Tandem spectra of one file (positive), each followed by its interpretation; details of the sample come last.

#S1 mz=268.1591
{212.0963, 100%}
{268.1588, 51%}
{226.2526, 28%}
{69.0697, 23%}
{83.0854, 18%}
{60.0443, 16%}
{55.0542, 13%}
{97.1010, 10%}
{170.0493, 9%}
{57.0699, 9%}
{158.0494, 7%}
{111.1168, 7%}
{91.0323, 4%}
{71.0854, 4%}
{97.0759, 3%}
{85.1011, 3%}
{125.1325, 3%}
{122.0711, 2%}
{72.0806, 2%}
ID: Mass differences fit C4H8 to 212.0963. Small ions: 111.1168 C8H15+, 97.1010 C7H13+, 83.0854 C6H11+, 69.0697 C5H9+, 60.0443 C2H6NO+, 57.0699 C4H9+, 55.0542 C4H7+. Retention 516 s.

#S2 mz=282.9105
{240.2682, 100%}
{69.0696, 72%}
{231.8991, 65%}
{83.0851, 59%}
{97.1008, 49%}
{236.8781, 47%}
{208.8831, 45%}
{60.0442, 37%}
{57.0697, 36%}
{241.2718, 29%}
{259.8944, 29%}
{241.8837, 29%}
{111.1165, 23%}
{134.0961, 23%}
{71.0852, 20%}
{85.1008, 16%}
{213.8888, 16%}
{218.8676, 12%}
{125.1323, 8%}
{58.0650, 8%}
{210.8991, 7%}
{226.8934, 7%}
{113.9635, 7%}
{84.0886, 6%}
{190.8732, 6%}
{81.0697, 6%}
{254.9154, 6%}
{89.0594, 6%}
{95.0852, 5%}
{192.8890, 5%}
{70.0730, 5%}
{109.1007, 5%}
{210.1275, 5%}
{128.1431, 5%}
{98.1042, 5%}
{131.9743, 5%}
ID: Small ions: 81.0697 C6H9+, 71.0852 C5H11+, 69.0696 C5H9+, 60.0442 C2H6NO+, 58.0650 C3H8N+, 57.0697 C4H9+. Retention 513 s.

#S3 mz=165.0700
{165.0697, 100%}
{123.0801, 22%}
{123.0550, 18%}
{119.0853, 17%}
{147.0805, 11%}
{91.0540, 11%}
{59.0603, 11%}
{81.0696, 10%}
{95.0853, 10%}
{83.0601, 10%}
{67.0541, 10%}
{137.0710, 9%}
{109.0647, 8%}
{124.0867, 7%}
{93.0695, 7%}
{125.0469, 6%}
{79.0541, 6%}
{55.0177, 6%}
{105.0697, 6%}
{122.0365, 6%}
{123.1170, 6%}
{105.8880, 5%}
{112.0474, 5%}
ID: Small ions: 59.0603 C2H7N2+. Retention 510 s.

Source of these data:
Mass spectrometer: Orbitrap Fusion Lumos
Method: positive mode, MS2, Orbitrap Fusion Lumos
Run type: blank
Title: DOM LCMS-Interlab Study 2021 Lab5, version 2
